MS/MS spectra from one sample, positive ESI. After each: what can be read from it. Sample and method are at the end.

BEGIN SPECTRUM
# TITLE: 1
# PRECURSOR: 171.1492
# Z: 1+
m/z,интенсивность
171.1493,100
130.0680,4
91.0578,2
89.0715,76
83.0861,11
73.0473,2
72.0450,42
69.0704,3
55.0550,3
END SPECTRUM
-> C9H19N2O+; most likely C9H18N2O as [M+H]+. No structure assigned. Estimated probability 0.90. Retention 4 s.
Candidates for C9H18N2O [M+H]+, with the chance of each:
  3-Cyclohexyl-1,1-dimethylurea, CN(C)C(=O)NC1CCCCC1: 14%
  other: 86%
Assigned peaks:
  171.1493: precursor
  89.0715: C3H9N2O+
  83.0861: C6H11+
  72.0450: C3H6NO+

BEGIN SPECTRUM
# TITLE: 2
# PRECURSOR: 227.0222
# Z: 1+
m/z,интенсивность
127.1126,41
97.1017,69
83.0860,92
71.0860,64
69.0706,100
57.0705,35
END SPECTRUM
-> Reads as siloxane background ion. A better scan would help confirm this. Estimated probability 0.93. Retention 4 s.

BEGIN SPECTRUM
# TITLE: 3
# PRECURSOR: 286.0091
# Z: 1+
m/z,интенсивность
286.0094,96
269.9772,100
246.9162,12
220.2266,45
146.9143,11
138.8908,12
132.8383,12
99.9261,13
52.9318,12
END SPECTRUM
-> Reads as inorganic or metal-containing ion. Estimated probability 0.65. Retention 5 s.

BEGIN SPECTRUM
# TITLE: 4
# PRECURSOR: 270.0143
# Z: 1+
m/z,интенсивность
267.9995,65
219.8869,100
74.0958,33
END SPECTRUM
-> Likely magnesium adduct ion: MgC14H7O3Na+. A better scan would help confirm this. Estimated probability 0.94. Retention 5 s.

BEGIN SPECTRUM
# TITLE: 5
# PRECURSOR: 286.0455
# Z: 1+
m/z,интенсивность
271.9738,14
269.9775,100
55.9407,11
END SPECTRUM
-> Reads as inorganic or metal-containing ion. A better scan would help confirm this. Estimated probability 0.78. Retention 5 s.

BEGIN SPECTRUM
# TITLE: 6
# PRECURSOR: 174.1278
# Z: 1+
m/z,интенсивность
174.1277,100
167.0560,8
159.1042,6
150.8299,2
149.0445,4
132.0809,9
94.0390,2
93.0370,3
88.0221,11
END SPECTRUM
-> Ion formula C12H16N+; adduct and structure open. A better scan would help confirm this. Retention 6 s.

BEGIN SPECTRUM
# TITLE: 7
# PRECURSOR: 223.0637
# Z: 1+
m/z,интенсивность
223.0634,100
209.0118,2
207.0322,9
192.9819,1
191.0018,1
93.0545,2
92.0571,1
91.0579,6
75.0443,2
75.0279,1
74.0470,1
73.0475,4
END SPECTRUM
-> Reads as siloxane background ion. Estimated probability 0.95. Retention 8 s.

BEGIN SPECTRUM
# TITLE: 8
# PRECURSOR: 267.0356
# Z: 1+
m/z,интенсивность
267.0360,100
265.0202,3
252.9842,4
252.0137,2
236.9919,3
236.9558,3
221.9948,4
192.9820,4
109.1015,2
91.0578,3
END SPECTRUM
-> Reads as metal adduct ion. A better scan would help confirm this. Estimated probability 0.95. Retention 8 s.

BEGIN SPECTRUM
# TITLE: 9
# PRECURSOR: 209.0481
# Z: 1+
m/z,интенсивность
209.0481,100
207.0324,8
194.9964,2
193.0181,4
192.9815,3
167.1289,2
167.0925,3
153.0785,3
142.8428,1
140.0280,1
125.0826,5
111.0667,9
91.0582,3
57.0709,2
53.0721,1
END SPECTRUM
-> Reads as metal adduct ion. A better scan would help confirm this. Estimated probability 0.95. Retention 8 s.

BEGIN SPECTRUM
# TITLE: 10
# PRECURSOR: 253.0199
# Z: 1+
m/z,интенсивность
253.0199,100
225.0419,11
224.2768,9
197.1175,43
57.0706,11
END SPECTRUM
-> Likely iron adduct ion: FeC7H17O4S+. A better scan would help confirm this. Estimated probability 0.90. Retention 9 s.

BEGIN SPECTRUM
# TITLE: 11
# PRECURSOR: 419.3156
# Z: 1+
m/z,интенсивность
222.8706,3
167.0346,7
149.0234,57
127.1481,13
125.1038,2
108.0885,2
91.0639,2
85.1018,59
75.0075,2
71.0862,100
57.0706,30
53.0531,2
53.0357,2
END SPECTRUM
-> C26H43O4+; most likely C26H42O4 as [M+H]+. No structure assigned. Likely class: Benzene and substituted derivatives. Estimated probability 0.96. Retention 9 s.
Candidates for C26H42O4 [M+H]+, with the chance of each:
  Diisononyl phthalate, CC(C)CCCCCCOC(=O)c1ccccc1C(=O)OCCCCCCC(C)C: 30%
  Bis(3,5,5-trimethylhexyl) phthalate, CC(CCOC(=O)c1ccccc1C(=O)OCCC(C)CC(C)(C)C)CC(C)(C)C: 5%
  bis(2,4-dimethylheptyl) benzene-1,2-dicarboxylate, CCCC(C)CC(C)COC(=O)c1ccccc1C(=O)OCC(C)CC(C)CCC: 3%
  other: 62%
Assigned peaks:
  167.0346: C8H7O4+
  149.0234: C8H5O3+
  127.1481: C9H19+
  85.1018: C6H13+
  71.0862: C5H11+
  57.0706: C4H9+

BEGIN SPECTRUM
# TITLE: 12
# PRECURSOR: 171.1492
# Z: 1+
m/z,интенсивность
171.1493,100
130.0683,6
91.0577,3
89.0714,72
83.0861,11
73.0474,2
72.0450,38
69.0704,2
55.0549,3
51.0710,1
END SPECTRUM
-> C9H19N2O+; most likely C9H18N2O as [M+H]+. No structure assigned. Estimated probability 0.89. Retention 10 s.
Candidates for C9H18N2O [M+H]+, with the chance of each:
  3-Cyclohexyl-1,1-dimethylurea, CN(C)C(=O)NC1CCCCC1: 14%
  other: 86%
Assigned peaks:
  171.1493: precursor
  89.0714: C3H9N2O+
  83.0861: C6H11+
  72.0450: C3H6NO+

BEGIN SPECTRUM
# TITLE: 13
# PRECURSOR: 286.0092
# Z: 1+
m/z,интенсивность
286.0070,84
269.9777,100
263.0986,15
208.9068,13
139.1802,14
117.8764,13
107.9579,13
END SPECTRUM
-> Reads as inorganic or metal-containing ion. Estimated probability 0.65. Retention 10 s.

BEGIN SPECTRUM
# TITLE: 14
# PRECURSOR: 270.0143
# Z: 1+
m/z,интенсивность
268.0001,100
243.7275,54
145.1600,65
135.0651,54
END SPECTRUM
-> Reads as siloxane background ion. A better scan would help confirm this. Estimated probability 0.93. Retention 11 s.

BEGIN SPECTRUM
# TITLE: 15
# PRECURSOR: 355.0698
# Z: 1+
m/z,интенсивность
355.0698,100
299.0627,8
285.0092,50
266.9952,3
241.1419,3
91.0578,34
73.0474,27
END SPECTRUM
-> Reads as siloxane background ion. Estimated probability 0.95. Retention 12 s.

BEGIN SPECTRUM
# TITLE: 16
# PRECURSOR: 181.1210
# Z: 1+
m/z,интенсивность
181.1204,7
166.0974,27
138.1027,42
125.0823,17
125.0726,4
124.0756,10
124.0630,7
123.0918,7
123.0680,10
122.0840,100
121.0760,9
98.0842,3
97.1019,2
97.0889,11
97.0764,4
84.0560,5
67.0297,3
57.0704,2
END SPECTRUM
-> Small ions: 166.0974 C8H12N3O+, 138.1027 C7H12N3+, 125.0823 C5H9N4+, 124.0756 C7H10NO+, 123.0918 C7H11N2+, 121.0760 C7H9N2+. Retention 12 s.

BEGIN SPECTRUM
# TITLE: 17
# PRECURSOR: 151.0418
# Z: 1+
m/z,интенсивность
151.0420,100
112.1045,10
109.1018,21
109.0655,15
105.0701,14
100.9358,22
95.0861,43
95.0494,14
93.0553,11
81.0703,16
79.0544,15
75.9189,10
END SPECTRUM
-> Unassigned. Retention 12 s.

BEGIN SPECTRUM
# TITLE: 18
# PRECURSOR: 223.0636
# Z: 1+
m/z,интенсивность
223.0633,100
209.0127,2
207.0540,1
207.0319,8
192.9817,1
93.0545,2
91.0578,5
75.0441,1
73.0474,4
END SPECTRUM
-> Reads as siloxane background ion. Estimated probability 0.95. Retention 13 s.

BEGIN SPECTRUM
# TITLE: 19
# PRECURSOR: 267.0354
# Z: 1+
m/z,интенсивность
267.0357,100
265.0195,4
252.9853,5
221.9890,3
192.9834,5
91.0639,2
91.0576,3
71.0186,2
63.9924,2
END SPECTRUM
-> Reads as metal adduct ion. A better scan would help confirm this. Estimated probability 0.95. Retention 14 s.

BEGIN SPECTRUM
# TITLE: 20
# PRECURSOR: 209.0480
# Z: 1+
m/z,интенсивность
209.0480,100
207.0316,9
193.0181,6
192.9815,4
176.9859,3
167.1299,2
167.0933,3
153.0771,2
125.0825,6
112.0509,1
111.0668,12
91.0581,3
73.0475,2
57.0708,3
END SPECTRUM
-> Reads as metal adduct ion. A better scan would help confirm this. Estimated probability 0.95. Retention 14 s.

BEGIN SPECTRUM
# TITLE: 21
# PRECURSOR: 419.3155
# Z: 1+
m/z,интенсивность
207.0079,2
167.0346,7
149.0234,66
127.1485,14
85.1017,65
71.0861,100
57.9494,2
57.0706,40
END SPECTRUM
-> C26H43O4+; most likely C26H42O4 as [M+H]+. No structure assigned. Estimated probability 0.97. Retention 14 s.
Candidates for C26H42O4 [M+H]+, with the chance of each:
  Diisononyl phthalate, CC(C)CCCCCCOC(=O)c1ccccc1C(=O)OCCCCCCC(C)C: 30%
  Bis(3,5,5-trimethylhexyl) phthalate, CC(CCOC(=O)c1ccccc1C(=O)OCCC(C)CC(C)(C)C)CC(C)(C)C: 5%
  bis(2,4-dimethylheptyl) benzene-1,2-dicarboxylate, CCCC(C)CC(C)COC(=O)c1ccccc1C(=O)OCC(C)CC(C)CCC: 3%
  other: 62%
Assigned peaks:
  167.0346: C8H7O4+
  149.0234: C8H5O3+
  127.1485: C9H19+
  85.1017: C6H13+
  71.0861: C5H11+
  57.0706: C4H9+

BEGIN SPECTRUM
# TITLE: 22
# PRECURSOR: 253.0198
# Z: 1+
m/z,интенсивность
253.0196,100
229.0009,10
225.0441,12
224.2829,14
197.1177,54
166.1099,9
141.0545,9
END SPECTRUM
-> Likely iron adduct ion: FeC7H17O4S+. A better scan would help confirm this. Estimated probability 0.90. Retention 14 s.

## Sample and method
MS platform: Q Exactive HF
Preparation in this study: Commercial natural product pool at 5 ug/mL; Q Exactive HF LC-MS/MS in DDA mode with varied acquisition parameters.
Sample metadata: dose: 5 ug/mL; material: commercial natural products pool; method: DDA, NCE 20
Study: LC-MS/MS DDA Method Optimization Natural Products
